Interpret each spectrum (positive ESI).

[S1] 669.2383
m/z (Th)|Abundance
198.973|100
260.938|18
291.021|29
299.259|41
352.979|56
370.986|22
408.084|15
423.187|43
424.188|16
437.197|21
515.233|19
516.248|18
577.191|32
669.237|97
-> Formula candidates: C29H42NaO16+ (score 0.15, explains 100%). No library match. Retention time: 6.1 min.

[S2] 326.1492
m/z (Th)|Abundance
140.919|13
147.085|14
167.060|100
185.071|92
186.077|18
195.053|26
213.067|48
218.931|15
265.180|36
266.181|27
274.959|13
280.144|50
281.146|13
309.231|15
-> Likely formula C18H19N3O3 ([M+H]+, ion C18H20N3O3+). Some main peaks are unassigned, so the spectrum may be mixed. Retention time: 6.1 min.

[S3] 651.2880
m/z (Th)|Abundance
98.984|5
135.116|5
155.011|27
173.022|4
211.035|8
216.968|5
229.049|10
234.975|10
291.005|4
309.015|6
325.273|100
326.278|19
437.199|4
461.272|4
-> Ion formula probably C26H53O14P2+. Confidence 0.62. Retention time: 6.4 min.
Peaks:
- 98.984: H4O4P+
- 135.116: C10H15+
- 155.011: C3H8O5P+
- 211.035: C6H12O6P+
- 234.975: C3H9O8P2+
- 325.273: C20H37O3+
Possible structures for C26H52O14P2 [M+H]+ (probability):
- 0.15 CCCCCCCC=CCCCCCCCC(=O)OCC(O)COP(=O)(O)OCC(O)COP(=O)(O)OCC(O)CO (in silico)
- 0.85 other

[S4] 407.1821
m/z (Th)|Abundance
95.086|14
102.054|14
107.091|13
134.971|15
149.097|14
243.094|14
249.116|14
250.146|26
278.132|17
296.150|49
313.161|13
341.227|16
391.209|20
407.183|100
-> Low-mass fragments fit 102.054 C4H8NO2+, 95.086 C7H11+. No formula scored well. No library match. Retention time: 6.7 min.

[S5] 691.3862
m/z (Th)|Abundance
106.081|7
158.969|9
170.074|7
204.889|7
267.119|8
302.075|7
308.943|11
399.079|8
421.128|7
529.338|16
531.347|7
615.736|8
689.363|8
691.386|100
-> Ion formula probably C32H60NaO14+. This ion alone may not settle the call. Retention time: 6.9 min.

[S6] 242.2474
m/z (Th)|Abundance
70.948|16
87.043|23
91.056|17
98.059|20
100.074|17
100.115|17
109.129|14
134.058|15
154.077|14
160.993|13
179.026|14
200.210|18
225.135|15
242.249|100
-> Ion formula probably C15H32NO+. This scan alone may not settle the call. Some main peaks are unassigned, so the spectrum may be mixed. Retention time: 7.6 min.

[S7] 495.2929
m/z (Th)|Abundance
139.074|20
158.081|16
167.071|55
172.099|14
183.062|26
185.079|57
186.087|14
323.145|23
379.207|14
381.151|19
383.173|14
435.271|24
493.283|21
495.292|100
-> Precursor loses C2H4O2 to 435.271. No formula scored well. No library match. Retention time: 8.2 min.

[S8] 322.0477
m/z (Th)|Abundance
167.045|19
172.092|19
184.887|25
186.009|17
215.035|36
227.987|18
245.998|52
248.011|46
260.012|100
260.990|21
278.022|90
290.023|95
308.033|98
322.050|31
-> Precursor loses CH4O to 290.023. Formula candidates: C13H12N3O5S+ (score 0.21, explains 88%). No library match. Retention time: 8.9 min.

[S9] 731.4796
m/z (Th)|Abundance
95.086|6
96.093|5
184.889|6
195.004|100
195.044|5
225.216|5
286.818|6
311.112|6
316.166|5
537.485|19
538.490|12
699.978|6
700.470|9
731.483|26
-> Ion formula probably C37H73NaO10P+. Confidence 0.57. Retention time: 9.0 min.
Peaks:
- 95.086: C7H11+
- 731.483: C37H73NaO10P+ precursor

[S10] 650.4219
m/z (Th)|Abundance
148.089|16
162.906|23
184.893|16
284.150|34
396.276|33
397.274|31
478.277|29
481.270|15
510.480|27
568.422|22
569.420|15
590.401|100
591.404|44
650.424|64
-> Likely formula C34H61NO9 ([M+Na]+, ion C34H61NNaO9+). This scan alone may not settle the call. Confidence 0.75. Retention time: 9.1 min.
Peaks:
- 397.274: C24H38NaO3+
- 478.277: C24H41NNaO7+
- 590.401: C32H57NNaO7+
- 650.424: C34H61NNaO9+ precursor

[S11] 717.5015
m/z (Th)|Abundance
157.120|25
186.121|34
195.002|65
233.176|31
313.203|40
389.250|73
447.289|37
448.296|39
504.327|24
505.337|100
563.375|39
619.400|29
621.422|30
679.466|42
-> Ion formula probably C39H74O9P+. This scan alone may not settle the call. Retention time: 9.3 min.

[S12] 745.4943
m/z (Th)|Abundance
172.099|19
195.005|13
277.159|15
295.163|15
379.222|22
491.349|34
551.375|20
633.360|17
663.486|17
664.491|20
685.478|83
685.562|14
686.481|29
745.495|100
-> Ion formula probably C38H75NaO10P+. Retention time: 9.4 min.
Peaks:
- 685.478: C36H71NaO8P+
- 745.495: C38H75NaO10P+ precursor

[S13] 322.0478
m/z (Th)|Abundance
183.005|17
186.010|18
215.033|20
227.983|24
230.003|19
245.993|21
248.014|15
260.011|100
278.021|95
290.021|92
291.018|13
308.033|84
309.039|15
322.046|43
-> Precursor loses CH4O to 290.021. Formula candidates: C13H12N3O5S+ (score 0.44, explains 89%); C15H13ClNO5+ (score 0.08, explains 87%). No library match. Retention time: 9.5 min.

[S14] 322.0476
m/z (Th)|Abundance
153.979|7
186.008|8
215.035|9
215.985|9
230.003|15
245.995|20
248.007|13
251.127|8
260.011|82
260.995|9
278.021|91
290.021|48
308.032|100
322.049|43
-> Precursor loses CH4O to 290.021. No formula scored well. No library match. Retention time: 10.0 min.

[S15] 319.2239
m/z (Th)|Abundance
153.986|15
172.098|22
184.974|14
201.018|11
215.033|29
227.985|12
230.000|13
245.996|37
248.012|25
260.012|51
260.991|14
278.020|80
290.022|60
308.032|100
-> No formula scored well. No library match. Retention time: 11.0 min.

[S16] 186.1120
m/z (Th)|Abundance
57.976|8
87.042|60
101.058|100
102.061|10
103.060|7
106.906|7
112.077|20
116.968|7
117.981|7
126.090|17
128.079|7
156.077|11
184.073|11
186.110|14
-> Likely formula C9H15NO3 ([M+H]+, ion C9H16NO3+). Confidence 0.74. Retention time: 14.0 min.
Peaks:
- 87.042: C4H7O2+
- 101.058: C5H9O2+
- 112.077: C6H10NO+
- 126.090: C7H12NO+

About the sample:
Source given for the study: environmental samples
Instrument: maXis
Preparation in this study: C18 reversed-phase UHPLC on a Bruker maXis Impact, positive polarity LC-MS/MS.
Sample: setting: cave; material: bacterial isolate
Data set: Cave Bacteria Metabolic Profiling
